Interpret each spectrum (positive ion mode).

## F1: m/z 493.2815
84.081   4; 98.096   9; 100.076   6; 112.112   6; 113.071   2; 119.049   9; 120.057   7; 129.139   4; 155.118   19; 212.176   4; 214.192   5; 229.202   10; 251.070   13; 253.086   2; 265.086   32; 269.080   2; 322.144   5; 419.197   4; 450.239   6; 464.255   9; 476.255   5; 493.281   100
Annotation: [M+H]+ of C28H36N4O4; a weak lead is O=C1C2c3cc(ccc3OC2c2ccc(O)cc2)C2CC(O)=NCCCN1CCCCNCCCN2 or something close to it. Retention time: 2.6 min.
Structure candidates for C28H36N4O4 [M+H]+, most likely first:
  O=C1C2c3cc(ccc3OC2c2ccc(O)cc2)C2CC(O)=NCCCN1CCCCNCCCN2 (0.35)
  O=C1CC2NCCCNCCCCN(CCCN1)C(=O)C=Cc1ccc(O)c(c1)Oc1ccc2cc1 (0.12)
  O=C1CC2NCCCNCCCCN(CCCN1)C(=O)C1c3c(cccc32)OC1c1ccc(O)cc1 (0.11)
  O=C1CC2NCCCCNCCCN(CCCN1)C(=O)C1c3cc2ccc3OC1c1ccc(O)cc1 (0.06)
  something else (0.36)
Fragment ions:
  84.081 = C5H10N+
  98.096 = C6H12N+
  100.076 = C5H10NO+
  112.112 = C7H14N+
  113.071 = C5H9N2O+
  119.049 = C8H7O+
  120.057 = C8H8O+•
  129.139 = C7H17N2+
  155.118 = C8H15N2O+
  212.176 = C11H22N3O+
  214.192 = C11H24N3O+
  229.202 = C11H25N4O+
  251.070 = C16H11O3+
  253.086 = C16H13O3+
  265.086 = C17H13O3+
  269.080 = C16H13O4+
  322.144 = C20H20NO3+
  419.197 = C25H27N2O4+ (C3H10N2 lost)
  450.239 = C26H32N3O4+ (C2H5N lost)
  464.255 = C27H34N3O4+ (CH3N lost)
  476.255 = C28H34N3O4+ (NH3 lost)
  493.281 = C28H37N4O4+ (precursor)

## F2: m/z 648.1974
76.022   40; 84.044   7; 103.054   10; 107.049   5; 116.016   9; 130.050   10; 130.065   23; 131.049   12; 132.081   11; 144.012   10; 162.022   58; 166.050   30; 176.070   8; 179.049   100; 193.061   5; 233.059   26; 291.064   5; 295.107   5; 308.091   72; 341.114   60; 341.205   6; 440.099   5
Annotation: By mass alone: 132.081 C9H10N+, 130.065 C9H8N+, 130.050 C5H8NO3+, 107.049 C7H7O+, 103.054 C8H7+, 84.044 C4H6NO+. Possible markers: 130.065 (indole methylene). No formula scored well. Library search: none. Retention time: 2.7 min.

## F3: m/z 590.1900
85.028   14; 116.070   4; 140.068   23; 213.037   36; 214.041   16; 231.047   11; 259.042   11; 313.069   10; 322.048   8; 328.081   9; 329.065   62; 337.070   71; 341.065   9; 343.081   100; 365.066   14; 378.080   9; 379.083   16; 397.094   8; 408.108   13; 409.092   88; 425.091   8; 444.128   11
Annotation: Ion formula probably C28H32NO13+. Another ion of the same compound would help confirm this. Retention time: 2.7 min.
Fragment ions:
  85.028 = C4H5O2+
  116.070 = C5H10NO2+
  328.081 = C17H14NO6+
  329.065 = C17H13O7+
  337.070 = C19H13O6+
  341.065 = C18H13O7+
  343.081 = C18H15O7+
  365.066 = C20H13O7+
  379.083 = C21H15O7+
  408.108 = C22H18NO7+
  409.092 = C22H17O8+
  444.128 = C22H22NO9+

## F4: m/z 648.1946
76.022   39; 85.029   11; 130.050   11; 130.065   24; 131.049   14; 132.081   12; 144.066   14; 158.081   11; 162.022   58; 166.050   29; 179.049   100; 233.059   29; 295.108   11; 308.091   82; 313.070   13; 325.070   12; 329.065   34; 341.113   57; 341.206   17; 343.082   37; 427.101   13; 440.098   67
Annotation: By mass alone: 158.081 C7H12NO3+, 144.066 C6H10NO3+, 132.081 C9H10N+, 130.065 C9H8N+, 130.050 C5H8NO3+, 85.029 C4H5O2+. Possible markers: 130.065 (indole methylene). No formula scored well. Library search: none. Retention time: 2.7 min.

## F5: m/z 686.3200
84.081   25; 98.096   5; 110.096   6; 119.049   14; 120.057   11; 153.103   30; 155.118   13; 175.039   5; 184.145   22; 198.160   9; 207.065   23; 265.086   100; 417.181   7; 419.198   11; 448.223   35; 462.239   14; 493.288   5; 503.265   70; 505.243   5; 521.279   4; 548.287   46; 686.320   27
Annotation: By mass alone: 155.118 C8H15N2O+, 153.103 C8H13N2O+, 110.096 C7H12N+, 98.096 C6H12N+, 84.081 C5H10N+. Possible markers: 84.081 (lysine or pipecolate immonium). No formula scored well. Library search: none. Retention time: 2.7 min.

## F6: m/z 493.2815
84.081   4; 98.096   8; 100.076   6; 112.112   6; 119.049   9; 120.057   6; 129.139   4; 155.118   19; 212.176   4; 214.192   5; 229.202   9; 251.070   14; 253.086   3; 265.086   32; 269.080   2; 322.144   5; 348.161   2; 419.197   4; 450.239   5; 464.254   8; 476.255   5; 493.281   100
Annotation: [M+H]+ of C28H36N4O4; a weak lead is O=C1C2c3cc(ccc3OC2c2ccc(O)cc2)C2CC(O)=NCCCN1CCCCNCCCN2 or something close to it. Retention time: 2.7 min.
Structure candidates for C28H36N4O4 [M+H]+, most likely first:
  O=C1C2c3cc(ccc3OC2c2ccc(O)cc2)C2CC(O)=NCCCN1CCCCNCCCN2 (0.35)
  O=C1CC2NCCCNCCCCN(CCCN1)C(=O)C=Cc1ccc(O)c(c1)Oc1ccc2cc1 (0.12)
  O=C1CC2NCCCNCCCCN(CCCN1)C(=O)C1c3c(cccc32)OC1c1ccc(O)cc1 (0.11)
  O=C1CC2NCCCCNCCCN(CCCN1)C(=O)C1c3cc2ccc3OC1c1ccc(O)cc1 (0.06)
  something else (0.36)
Fragment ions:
  84.081 = C5H10N+
  98.096 = C6H12N+
  100.076 = C5H10NO+
  112.112 = C7H14N+
  119.049 = C8H7O+
  120.057 = C8H8O+•
  129.139 = C7H17N2+
  155.118 = C8H15N2O+
  212.176 = C11H22N3O+
  214.192 = C11H24N3O+
  229.202 = C11H25N4O+
  251.070 = C16H11O3+
  253.086 = C16H13O3+
  265.086 = C17H13O3+
  269.080 = C16H13O4+
  322.144 = C20H20NO3+
  348.161 = C22H22NO3+
  419.197 = C25H27N2O4+ (C3H10N2 lost)
  450.239 = C26H32N3O4+ (C2H5N lost)
  464.254 = C27H34N3O4+ (CH3N lost)
  476.255 = C28H34N3O4+ (NH3 lost)
  493.281 = C28H37N4O4+ (precursor)

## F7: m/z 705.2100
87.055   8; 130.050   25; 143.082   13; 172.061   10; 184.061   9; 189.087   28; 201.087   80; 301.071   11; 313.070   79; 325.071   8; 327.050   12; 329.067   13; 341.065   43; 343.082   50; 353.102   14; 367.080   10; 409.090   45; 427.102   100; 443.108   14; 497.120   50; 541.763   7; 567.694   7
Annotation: By mass alone: 143.082 C6H11N2O2+, 130.050 C5H8NO3+, 87.055 C3H7N2O+. No formula scored well. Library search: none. Retention time: 2.8 min.

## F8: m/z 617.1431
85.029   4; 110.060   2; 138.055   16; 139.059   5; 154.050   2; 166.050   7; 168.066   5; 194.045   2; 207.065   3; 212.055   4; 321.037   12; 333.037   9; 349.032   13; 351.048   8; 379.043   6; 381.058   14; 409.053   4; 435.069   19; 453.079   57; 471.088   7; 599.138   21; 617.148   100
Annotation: By mass alone: 168.066 C8H10NO3+, 138.055 C7H8NO2+, 85.029 C4H5O2+. No formula scored well. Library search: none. Retention time: 2.8 min.

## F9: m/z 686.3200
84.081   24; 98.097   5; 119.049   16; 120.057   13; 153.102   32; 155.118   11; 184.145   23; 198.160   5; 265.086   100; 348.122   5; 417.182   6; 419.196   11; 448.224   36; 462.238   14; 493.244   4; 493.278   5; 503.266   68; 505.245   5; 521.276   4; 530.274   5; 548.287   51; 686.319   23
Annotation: By mass alone: 155.118 C8H15N2O+, 153.102 C8H13N2O+, 98.097 C6H12N+, 84.081 C5H10N+. Possible markers: 84.081 (lysine or pipecolate immonium). No formula scored well. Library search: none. Retention time: 2.8 min.

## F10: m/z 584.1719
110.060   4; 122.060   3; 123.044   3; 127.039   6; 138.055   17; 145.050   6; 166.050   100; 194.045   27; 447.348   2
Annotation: Ion formula probably C24H30N3O14+. Retention time: 2.9 min.
Fragment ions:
  110.060 = C6H8NO+
  127.039 = C6H7O3+
  138.055 = C7H8NO2+
  145.050 = C6H9O4+
  166.050 = C8H8NO3+
  194.045 = C9H8NO4+

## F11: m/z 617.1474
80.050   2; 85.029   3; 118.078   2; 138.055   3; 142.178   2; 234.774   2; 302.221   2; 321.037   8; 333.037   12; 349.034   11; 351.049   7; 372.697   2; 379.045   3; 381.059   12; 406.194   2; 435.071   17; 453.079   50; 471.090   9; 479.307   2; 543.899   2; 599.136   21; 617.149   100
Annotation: Likely 2''-O-rhamnosylisoorietin, CC1OC(OC2C(c3c(O)cc4oc(-c5ccc(O)c(O)c5)cc(=O)c4c3O)OC(CO)C(O)C2O)C(O)C(O)C1O or a close isomer (C27H30O15, [M+Na]+). Retention time: 2.9 min.
Structure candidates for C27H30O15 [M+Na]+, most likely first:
  2''-O-rhamnosylisoorietin, CC1OC(OC2C(c3c(O)cc4oc(-c5ccc(O)c(O)c5)cc(=O)c4c3O)OC(CO)C(O)C2O)C(O)C(O)C1O (0.31)
  Orientin 2''-O-rhamnoside, CC1OC(OC2C(c3c(O)cc(O)c4c(=O)cc(-c5ccc(O)c(O)c5)oc34)OC(CO)C(O)C2O)C(O)C(O)C1O (0.04)
  something else (0.65)
Fragment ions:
  85.029 = C4H5O2+
  321.037 = C16H10NaO6+
  333.037 = C17H10NaO6+
  349.034 = C17H10NaO7+
  435.071 = C21H16NaO9+
  453.079 = C21H18NaO10+
  471.090 = C21H20NaO11+
  599.136 = C27H28NaO14+ (H2O lost)
  617.149 = C27H30NaO15+ (precursor)

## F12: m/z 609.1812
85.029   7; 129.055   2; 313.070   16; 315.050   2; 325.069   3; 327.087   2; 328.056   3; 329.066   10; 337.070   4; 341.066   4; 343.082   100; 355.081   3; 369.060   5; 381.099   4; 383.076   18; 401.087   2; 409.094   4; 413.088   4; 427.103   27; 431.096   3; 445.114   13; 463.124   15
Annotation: [M+H]+ of C28H32O15; a weak lead is COc1cc(-c2cc(=O)c3c(O)c(C4OC(CO)C(O)C(O)C4OC4OC(C)C(O)C(O)C4O)c(O)cc3o2)ccc1O or something close to it. Retention time: 2.9 min.
Fragment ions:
  85.029 = C4H5O2+
  313.070 = C17H13O6+
  329.066 = C17H13O7+
  337.070 = C19H13O6+
  343.082 = C18H15O7+
  369.060 = C19H13O8+
  383.076 = C20H15O8+
  427.103 = C22H19O9+
  445.114 = C22H21O10+
  463.124 = C22H23O11+

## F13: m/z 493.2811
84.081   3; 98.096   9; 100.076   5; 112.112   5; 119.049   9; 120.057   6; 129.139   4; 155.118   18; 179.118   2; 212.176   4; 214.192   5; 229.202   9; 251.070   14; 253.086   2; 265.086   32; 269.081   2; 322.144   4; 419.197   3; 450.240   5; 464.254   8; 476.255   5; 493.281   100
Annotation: [M+H]+ of C28H36N4O4; a weak lead is O=C1C2c3cc(ccc3OC2c2ccc(O)cc2)C2CC(O)=NCCCN1CCCCNCCCN2 or something close to it. Retention time: 2.9 min.
Structure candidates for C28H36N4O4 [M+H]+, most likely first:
  O=C1C2c3cc(ccc3OC2c2ccc(O)cc2)C2CC(O)=NCCCN1CCCCNCCCN2 (0.35)
  O=C1CC2NCCCNCCCCN(CCCN1)C(=O)C=Cc1ccc(O)c(c1)Oc1ccc2cc1 (0.12)
  O=C1CC2NCCCNCCCCN(CCCN1)C(=O)C1c3c(cccc32)OC1c1ccc(O)cc1 (0.11)
  O=C1CC2NCCCCNCCCN(CCCN1)C(=O)C1c3cc2ccc3OC1c1ccc(O)cc1 (0.06)
  something else (0.36)
Fragment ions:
  84.081 = C5H10N+
  98.096 = C6H12N+
  100.076 = C5H10NO+
  112.112 = C7H14N+
  119.049 = C8H7O+
  120.057 = C8H8O+•
  129.139 = C7H17N2+
  155.118 = C8H15N2O+
  179.118 = C10H15N2O+
  212.176 = C11H22N3O+
  214.192 = C11H24N3O+
  229.202 = C11H25N4O+
  251.070 = C16H11O3+
  253.086 = C16H13O3+
  265.086 = C17H13O3+
  269.081 = C16H13O4+
  322.144 = C20H20NO3+
  419.197 = C25H27N2O4+ (C3H10N2 lost)
  450.240 = C26H32N3O4+ (C2H5N lost)
  464.254 = C27H34N3O4+ (CH3N lost)
  476.255 = C28H34N3O4+ (NH3 lost)
  493.281 = C28H37N4O4+ (precursor)

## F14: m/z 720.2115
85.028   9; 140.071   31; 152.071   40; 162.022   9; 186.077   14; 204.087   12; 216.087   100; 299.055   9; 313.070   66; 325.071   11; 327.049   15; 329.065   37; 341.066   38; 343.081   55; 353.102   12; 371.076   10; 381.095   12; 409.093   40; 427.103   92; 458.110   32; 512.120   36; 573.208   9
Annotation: By mass alone: 152.071 C8H10NO2+, 140.071 C7H10NO2+, 85.028 C4H5O2+. Ranked ion formulas (unconfirmed): C33H38NO17+, score 0.29. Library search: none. Retention time: 2.9 min.

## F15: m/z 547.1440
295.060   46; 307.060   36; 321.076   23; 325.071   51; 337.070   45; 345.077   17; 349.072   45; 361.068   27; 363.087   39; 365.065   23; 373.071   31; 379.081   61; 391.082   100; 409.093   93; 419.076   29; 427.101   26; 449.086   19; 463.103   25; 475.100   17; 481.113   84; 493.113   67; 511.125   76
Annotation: C26H27O13+; most likely C26H26O13 as [M+H]+. No structure assigned. Retention time: 3.0 min.
Structure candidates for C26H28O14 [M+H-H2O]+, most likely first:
  Schaftoside, O=c1cc(-c2ccc(O)cc2)oc2c(C3OCC(O)C(O)C3O)c(O)c(C3OC(CO)C(O)C(O)C3O)c(O)c12 (0.09)
  Isoschaftoside, O=c1cc(-c2ccc(O)cc2)oc2c(C3OC(CO)C(O)C(O)C3O)c(O)c(C3OCC(O)C(O)C3O)c(O)c12 (0.04)
  something else (0.87)
Fragment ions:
  295.060 = C17H11O5+
  307.060 = C18H11O5+
  321.076 = C19H13O5+
  325.071 = C18H13O6+
  337.070 = C19H13O6+
  349.072 = C20H13O6+
  363.087 = C21H15O6+
  365.065 = C20H13O7+
  379.081 = C21H15O7+
  409.093 = C22H17O8+
  419.076 = C23H15O8+
  427.101 = C22H19O9+
  449.086 = C24H17O9+ (C2H10O4 lost)
  463.103 = C25H19O9+ (CH8O4 lost)
  481.113 = C25H21O10+ (CH6O3 lost)
  493.113 = C26H21O10+ (3 H2O lost)
  511.125 = C26H23O11+ (2 H2O lost)

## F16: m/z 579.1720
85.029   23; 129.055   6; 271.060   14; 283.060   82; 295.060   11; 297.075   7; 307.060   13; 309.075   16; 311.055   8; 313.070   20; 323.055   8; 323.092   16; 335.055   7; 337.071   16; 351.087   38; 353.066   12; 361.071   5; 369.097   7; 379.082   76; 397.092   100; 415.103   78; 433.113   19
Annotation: [M+H]+ of C27H30O14; a weak lead is isovitexin 2''-O-rhamnoside, CC1OC(OC2C(c3c(O)cc4oc(-c5ccc(O)cc5)cc(=O)c4c3O)OC(CO)C(O)C2O)C(O)C(O)C1O or something close to it. Retention time: 3.0 min.
Fragment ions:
  85.029 = C4H5O2+
  129.055 = C6H9O3+
  271.060 = C15H11O5+
  283.060 = C16H11O5+
  295.060 = C17H11O5+
  297.075 = C17H13O5+
  307.060 = C18H11O5+
  309.075 = C18H13O5+
  311.055 = C17H11O6+
  313.070 = C17H13O6+
  323.055 = C18H11O6+
  323.092 = C19H15O5+
  337.071 = C19H13O6+
  351.087 = C20H15O6+
  353.066 = C19H13O7+
  369.097 = C20H17O7+
  397.092 = C21H17O8+
  415.103 = C21H19O9+
  433.113 = C21H21O10+

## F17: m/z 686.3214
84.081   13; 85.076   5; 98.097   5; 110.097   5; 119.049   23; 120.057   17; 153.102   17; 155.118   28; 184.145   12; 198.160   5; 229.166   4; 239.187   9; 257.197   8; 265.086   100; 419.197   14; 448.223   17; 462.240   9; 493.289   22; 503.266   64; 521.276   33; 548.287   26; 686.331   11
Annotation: By mass alone: 155.118 C8H15N2O+, 153.102 C8H13N2O+, 85.076 C4H9N2+, 84.081 C5H10N+. No formula scored well. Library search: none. Retention time: 3.0 min.

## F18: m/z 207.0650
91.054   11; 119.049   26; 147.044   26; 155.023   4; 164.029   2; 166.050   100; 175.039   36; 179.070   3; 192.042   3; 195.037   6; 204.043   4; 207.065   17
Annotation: The ion is C11H11O4+. May be an in-source fragment. Retention time: 3.0 min.

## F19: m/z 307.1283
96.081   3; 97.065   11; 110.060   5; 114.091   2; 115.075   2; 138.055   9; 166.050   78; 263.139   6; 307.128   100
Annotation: Ranked ion formulas (unconfirmed): C15H19N2O5+, score 0.61. If right, neutral C15H18N2O5, [M+H]+. Assuming C15H19N2O5+: main product ions: 263.139 C14H19N2O3+, 166.050 C8H8NO3+, 138.055 C7H8NO2+, 110.060 C6H8NO+, 97.065 C6H9O+. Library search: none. Retention time: 3.0 min.

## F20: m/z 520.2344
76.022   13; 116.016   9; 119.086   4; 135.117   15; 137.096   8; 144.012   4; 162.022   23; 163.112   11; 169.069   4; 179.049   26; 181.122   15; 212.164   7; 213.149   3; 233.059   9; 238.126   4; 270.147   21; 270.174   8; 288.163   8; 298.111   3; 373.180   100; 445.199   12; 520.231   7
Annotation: C22H38N3O9S+; most likely C22H37N3O9S as [M+H]+. No structure assigned. Retention time: 3.0 min.
Fragment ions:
  76.022 = C2H6NS+
  116.016 = C4H6NOS+
  135.117 = C10H15+
  137.096 = C9H13O+
  162.022 = C5H8NO3S+
  163.112 = C11H15O+
  181.122 = C11H17O2+
  212.164 = C12H22NO2+
  238.126 = C13H20NOS+
  270.147 = C9H24N3O4S+
  288.163 = C14H26NO3S+
  373.180 = C17H29N2O5S+
  445.199 = C20H33N2O7S+ (C2H5NO2 lost)
  520.231 = C22H38N3O9S+ (precursor)

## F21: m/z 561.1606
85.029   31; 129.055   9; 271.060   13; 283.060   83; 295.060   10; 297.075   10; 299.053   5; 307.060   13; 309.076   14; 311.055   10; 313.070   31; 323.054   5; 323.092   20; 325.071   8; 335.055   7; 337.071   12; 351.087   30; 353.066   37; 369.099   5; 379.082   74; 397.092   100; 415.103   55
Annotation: Likely cassiaoccidentalin A, CC1OC(c2c(O)cc3oc(-c4ccc(O)cc4)cc(=O)c3c2O)C(OC2OC(C)C(O)C(O)C2O)C(=O)C1O or a close isomer (C27H28O13, [M+H]+). Likely class: Flavonoids. Retention time: 3.0 min.
Fragment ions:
  85.029 = C4H5O2+
  129.055 = C6H9O3+
  271.060 = C15H11O5+
  283.060 = C16H11O5+
  295.060 = C17H11O5+
  297.075 = C17H13O5+
  307.060 = C18H11O5+
  309.076 = C18H13O5+
  311.055 = C17H11O6+
  313.070 = C17H13O6+
  323.054 = C18H11O6+
  323.092 = C19H15O5+
  325.071 = C18H13O6+
  335.055 = C19H11O6+
  337.071 = C19H13O6+
  351.087 = C20H15O6+
  353.066 = C19H13O7+
  379.082 = C21H15O7+
  397.092 = C21H17O8+
  415.103 = C21H19O9+

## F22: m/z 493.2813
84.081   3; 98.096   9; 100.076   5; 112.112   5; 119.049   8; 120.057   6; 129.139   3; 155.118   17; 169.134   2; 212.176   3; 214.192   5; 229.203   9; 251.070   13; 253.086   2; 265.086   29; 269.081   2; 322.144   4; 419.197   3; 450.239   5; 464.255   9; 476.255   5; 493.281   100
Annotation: [M+H]+ of C28H36N4O4; a weak lead is O=C1C2c3cc(ccc3OC2c2ccc(O)cc2)C2CC(O)=NCCCN1CCCCNCCCN2 or something close to it. Retention time: 3.0 min.
Structure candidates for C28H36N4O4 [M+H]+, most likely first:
  O=C1C2c3cc(ccc3OC2c2ccc(O)cc2)C2CC(O)=NCCCN1CCCCNCCCN2 (0.35)
  O=C1CC2NCCCNCCCCN(CCCN1)C(=O)C=Cc1ccc(O)c(c1)Oc1ccc2cc1 (0.12)
  O=C1CC2NCCCNCCCCN(CCCN1)C(=O)C1c3c(cccc32)OC1c1ccc(O)cc1 (0.11)
  O=C1CC2NCCCCNCCCN(CCCN1)C(=O)C1c3cc2ccc3OC1c1ccc(O)cc1 (0.06)
  something else (0.36)
Fragment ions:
  84.081 = C5H10N+
  98.096 = C6H12N+
  100.076 = C5H10NO+
  112.112 = C7H14N+
  119.049 = C8H7O+
  120.057 = C8H8O+•
  129.139 = C7H17N2+
  155.118 = C8H15N2O+
  169.134 = C9H17N2O+
  212.176 = C11H22N3O+
  214.192 = C11H24N3O+
  229.203 = C11H25N4O+
  251.070 = C16H11O3+
  253.086 = C16H13O3+
  265.086 = C17H13O3+
  269.081 = C16H13O4+
  322.144 = C20H20NO3+
  419.197 = C25H27N2O4+ (C3H10N2 lost)
  450.239 = C26H32N3O4+ (C2H5N lost)
  464.255 = C27H34N3O4+ (CH3N lost)
  476.255 = C28H34N3O4+ (NH3 lost)
  493.281 = C28H37N4O4+ (precursor)

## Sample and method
Sample origin: Zea mays
Mass spectrometer: Q-Exactive
Preparation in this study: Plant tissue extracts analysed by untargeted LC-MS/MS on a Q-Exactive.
Sample: time: time point T4; treatment: uninoculated control; material: sprout
Project: Corn Time Laps II
Keywords: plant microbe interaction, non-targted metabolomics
